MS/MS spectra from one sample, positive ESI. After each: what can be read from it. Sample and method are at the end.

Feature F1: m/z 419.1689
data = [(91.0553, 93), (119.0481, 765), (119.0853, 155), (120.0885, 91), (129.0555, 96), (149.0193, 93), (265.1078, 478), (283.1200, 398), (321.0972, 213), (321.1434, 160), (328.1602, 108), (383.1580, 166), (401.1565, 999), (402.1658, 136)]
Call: Formula candidates: C21H22F3N4O2+, score 0.87; C21H24N4NaO4+, score 0.09. If right, neutral C21H21F3N4O2, [M+H]+. Under C21H22F3N4O2+: main product ions: 401.1565 C21H20F3N4O+, 328.1602 C19H20F2N3+, 283.1200 C15H15N4O2+, 149.0193 C9H3F2+, 119.0853 C9H11+, 91.0553 C4H8FO+. Retention 0.6 min.

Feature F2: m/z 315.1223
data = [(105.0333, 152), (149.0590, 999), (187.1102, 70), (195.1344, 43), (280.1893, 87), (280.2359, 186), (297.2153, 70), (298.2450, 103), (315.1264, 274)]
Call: [M+H]+ of C18H18O5; best candidate, uncertain: Diethylene glycol dibenzoate, O=C(OCCOCCOC(=O)c1ccccc1)c1ccccc1. A better scan would help confirm this. (p = 0.56). Retention 0.8 min.
Possible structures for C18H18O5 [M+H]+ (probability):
Diethylene glycol dibenzoate, O=C(OCCOCCOC(=O)c1ccccc1)c1ccccc1, p=56%
none of these, p=44%
Annotated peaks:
149.0590 C9H9O2+
105.0333 C7H5O+

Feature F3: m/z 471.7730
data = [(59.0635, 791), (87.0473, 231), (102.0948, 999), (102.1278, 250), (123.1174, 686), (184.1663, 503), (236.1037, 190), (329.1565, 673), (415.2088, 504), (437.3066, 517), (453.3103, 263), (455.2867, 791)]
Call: Fragments with one fitting formula: 123.1174 C9H15+, 102.1278 C6H16N+. Retention 0.8 min.

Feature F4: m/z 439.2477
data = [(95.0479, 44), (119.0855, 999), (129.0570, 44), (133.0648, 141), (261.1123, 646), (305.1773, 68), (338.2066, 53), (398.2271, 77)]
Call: Tentative composition C27H35O5+. (p = 0.57). Retention 1.0 min.
Annotated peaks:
261.1123 C15H17O4+
133.0648 C9H9O+
119.0855 C9H11+

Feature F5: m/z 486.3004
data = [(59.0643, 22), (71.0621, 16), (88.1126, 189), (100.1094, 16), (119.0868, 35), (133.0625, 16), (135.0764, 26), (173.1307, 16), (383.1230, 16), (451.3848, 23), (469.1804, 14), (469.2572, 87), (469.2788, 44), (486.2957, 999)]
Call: Fragments with one fitting formula: 88.1126 C5H14N+. Retention 1.0 min.

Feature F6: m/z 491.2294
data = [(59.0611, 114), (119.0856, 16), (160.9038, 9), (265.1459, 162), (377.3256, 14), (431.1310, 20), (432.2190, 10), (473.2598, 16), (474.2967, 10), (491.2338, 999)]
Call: Fragments with one fitting formula: 119.0856 C9H11+, 59.0611 C2H7N2+. Retention 1.0 min.

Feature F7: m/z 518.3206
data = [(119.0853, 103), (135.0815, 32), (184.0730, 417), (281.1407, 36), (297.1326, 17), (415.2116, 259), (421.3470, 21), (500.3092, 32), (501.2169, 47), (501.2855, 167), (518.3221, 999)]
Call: Tentative composition C24H50NNaO7P+. The call may need more than this one scan. (p = 0.52). Retention 1.0 min.
Annotated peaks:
518.3221 C24H50NNaO7P+ (precursor)
500.3092 C24H48NNaO6P+ loss of H2O
119.0853 C9H11+

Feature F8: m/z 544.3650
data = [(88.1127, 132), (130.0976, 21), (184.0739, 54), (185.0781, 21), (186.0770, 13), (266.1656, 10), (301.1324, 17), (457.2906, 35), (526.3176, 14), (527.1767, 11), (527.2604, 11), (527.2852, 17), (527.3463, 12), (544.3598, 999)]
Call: Fragments with one fitting formula: 88.1127 C5H14N+. Retention 1.1 min.

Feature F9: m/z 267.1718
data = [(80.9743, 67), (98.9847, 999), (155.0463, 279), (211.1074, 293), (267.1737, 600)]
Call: Formula candidates: C12H28O4P+, score 0.55. If right, neutral C12H27O4P, [M+H]+. Under C12H28O4P+: assigned ions: 155.0463 C4H12O4P+, 98.9847 H4O4P+, 80.9743 H2O3P+. Retention 1.1 min.

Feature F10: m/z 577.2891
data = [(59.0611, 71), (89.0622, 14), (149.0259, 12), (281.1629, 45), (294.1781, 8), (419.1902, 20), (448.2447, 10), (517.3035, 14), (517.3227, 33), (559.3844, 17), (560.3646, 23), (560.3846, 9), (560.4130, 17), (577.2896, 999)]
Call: Losses from the precursor: C5H7NO3 to 448.2447. Fragments with one fitting formula: 59.0611 C2H7N2+. Retention 1.2 min.

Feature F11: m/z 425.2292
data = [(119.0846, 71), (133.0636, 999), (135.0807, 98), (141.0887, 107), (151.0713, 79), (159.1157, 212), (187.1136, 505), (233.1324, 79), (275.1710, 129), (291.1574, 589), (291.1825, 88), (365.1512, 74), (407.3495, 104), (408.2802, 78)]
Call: Fragments with one fitting formula: 135.0807 C9H11O+, 119.0846 C9H11+. Retention 1.2 min.

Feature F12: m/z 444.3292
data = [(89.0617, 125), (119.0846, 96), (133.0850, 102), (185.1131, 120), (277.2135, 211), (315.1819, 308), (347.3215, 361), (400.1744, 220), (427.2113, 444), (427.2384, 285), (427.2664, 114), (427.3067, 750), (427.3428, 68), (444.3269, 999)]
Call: Tentative composition C24H46NO6+. A better scan would help confirm this. Retention 1.3 min.

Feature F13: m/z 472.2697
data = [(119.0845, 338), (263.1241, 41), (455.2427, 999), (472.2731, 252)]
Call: Losses from the precursor: NH3 to 455.2427. Fragments with one fitting formula: 119.0845 C9H11+. Retention 1.3 min.

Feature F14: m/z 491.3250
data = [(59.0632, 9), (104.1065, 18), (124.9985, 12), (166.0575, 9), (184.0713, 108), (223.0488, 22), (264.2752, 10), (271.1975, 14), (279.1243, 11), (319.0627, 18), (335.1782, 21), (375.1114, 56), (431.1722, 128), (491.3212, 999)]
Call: Fragments with one fitting formula: 104.1065 C5H14NO+. Retention 1.3 min.

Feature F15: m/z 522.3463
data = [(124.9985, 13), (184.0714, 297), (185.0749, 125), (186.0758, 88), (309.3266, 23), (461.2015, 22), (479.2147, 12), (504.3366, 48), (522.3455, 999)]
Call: Tentative composition C26H51NO7P+. The selected precursor is its M+2 isotope peak. Retention 1.4 min.

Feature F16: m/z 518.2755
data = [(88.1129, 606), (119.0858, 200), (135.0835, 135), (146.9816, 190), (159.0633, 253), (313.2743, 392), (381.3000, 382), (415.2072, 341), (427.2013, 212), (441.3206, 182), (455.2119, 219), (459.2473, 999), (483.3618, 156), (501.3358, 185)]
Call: Fragments with one fitting formula: 119.0858 C9H11+, 88.1129 C5H14N+. Retention 1.4 min.

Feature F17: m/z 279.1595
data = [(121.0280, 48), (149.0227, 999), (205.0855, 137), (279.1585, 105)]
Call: Ion C16H23O4+, likely [M+H]+ of C16H22O4; structure open. Likely class: Benzene and substituted derivatives. (p = 0.85). Retention 1.5 min.
Possible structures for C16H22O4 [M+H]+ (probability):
Dibutyl phthalate, CCCCOC(=O)c1ccccc1C(=O)OCCCC, p=32%
Octyl hydrogen phthalate, CCCCCCCCOC(=O)c1ccccc1C(=O)O, p=11%
Butyl isobutyl phthalate, CCCCOC(=O)c1ccccc1C(=O)OCC(C)C, p=8%
Diisobutyl phthalate, CC(C)COC(=O)c1ccccc1C(=O)OCC(C)C, p=7%
none of these, p=42%
Annotated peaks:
279.1585 C16H23O4+ (precursor)
205.0855 C12H13O3+ loss of C4H10O
149.0227 C8H5O3+
121.0280 C7H5O2+

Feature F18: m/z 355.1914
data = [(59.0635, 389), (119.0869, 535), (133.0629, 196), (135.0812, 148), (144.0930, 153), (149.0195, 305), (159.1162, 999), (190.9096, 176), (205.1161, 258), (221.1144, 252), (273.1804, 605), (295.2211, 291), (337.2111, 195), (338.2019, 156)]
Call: Fragments with one fitting formula: 159.1162 C12H15+, 135.0812 C9H11O+. Retention 1.5 min.

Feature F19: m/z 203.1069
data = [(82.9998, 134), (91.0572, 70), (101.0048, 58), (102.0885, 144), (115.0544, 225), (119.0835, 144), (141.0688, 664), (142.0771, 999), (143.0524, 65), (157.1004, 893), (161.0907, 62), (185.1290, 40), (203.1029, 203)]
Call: Tentative composition C13H15O2+. The call may need more than this one scan. (p = 0.57). Retention 1.5 min.
Annotated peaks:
157.1004 C12H13+ loss of CH2O2
142.0771 C11H10+•
115.0544 C9H7+ loss of C4H8O2

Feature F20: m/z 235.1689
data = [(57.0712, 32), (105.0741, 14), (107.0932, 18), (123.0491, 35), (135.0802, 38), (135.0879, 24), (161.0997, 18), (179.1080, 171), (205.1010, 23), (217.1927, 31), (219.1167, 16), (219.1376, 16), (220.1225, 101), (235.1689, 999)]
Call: Ion formula C15H23O2+; adduct and structure open. Retention 1.5 min.

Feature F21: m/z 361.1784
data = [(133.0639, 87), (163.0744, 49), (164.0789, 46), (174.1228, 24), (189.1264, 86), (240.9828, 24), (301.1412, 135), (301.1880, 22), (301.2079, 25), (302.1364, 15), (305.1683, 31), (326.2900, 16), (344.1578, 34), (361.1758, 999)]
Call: Tentative composition C22H26NaO3+. This ion alone may not settle the call. Retention 1.5 min.

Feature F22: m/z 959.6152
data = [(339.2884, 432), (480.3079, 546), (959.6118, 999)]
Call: Tentatively the lipid LPE 18:1 (C23H46NO7P, [2M+H]+). This ion alone may not settle the call. (p = 0.52). Retention 1.7 min.
Annotated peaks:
959.6118 C46H93N2O14P2+ (precursor)
339.2884 C21H39O3+

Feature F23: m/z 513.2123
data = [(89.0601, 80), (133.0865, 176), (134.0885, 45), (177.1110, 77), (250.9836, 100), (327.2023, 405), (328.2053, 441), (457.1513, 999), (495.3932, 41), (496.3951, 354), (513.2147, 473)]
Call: Losses from the precursor: C4H8 to 457.1513. Fragments with one fitting formula: 133.0865 C6H13O3+, 89.0601 C4H9O2+. Possible markers: 133.0865 (polyethylene glycol unit). Retention 1.8 min.

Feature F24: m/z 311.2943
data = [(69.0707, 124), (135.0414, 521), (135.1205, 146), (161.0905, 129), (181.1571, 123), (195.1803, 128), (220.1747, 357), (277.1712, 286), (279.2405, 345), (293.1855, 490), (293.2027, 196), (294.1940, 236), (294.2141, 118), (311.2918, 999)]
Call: Fragments with one fitting formula: 69.0707 C5H9+. Retention 1.8 min.

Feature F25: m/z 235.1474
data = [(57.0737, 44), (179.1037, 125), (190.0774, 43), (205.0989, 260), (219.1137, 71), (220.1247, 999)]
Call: Formula candidates: C18H19+, score 0.78. Retention 1.9 min.

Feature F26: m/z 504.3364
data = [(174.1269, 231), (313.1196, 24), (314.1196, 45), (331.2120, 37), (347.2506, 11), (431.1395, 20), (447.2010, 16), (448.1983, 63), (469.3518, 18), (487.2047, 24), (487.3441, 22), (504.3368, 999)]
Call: Fragments with one fitting formula: 174.1269 C12H16N+. Formula candidates: C26H50NO6S+, score 0.09. Retention 2.1 min.

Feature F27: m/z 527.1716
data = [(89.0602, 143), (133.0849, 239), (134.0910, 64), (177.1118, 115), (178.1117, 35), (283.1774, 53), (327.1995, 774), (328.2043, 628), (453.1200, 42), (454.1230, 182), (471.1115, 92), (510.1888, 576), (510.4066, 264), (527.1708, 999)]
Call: Tentative composition C23H38KO7P2+. This ion alone may not settle the call. (p = 0.71). Retention 2.1 min.
Annotated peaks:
527.1708 C23H38KO7P2+ (precursor)
471.1115 C19H30KO7P2+ loss of C4H8
454.1230 C23H29KO3P2+•
328.2043 C21H28O3+•
177.1118 C8H17O4+
133.0849 C6H13O3+
89.0602 C4H9O2+

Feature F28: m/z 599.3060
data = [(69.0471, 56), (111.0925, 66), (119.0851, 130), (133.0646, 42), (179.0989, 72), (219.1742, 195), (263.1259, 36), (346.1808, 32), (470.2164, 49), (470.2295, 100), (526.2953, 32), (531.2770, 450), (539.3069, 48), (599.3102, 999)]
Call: Fragments with one fitting formula: 119.0851 C9H11+, 111.0925 C6H11N2+. Retention 2.1 min.

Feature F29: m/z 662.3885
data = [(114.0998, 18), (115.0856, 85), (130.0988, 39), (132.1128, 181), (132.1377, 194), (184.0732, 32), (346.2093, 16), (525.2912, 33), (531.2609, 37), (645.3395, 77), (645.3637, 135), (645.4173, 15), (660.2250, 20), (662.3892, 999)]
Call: Losses from the precursor: NH3 to 645.3637. Fragments with one fitting formula: 132.1377 C7H18NO+, 132.1128 C5H14N3O+, 115.0856 C5H11N2O+. Retention 2.2 min.

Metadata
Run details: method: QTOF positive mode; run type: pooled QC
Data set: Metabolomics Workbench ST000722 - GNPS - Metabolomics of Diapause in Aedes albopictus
Keywords: Metabolomics Workbench, ST000722, MS analysis
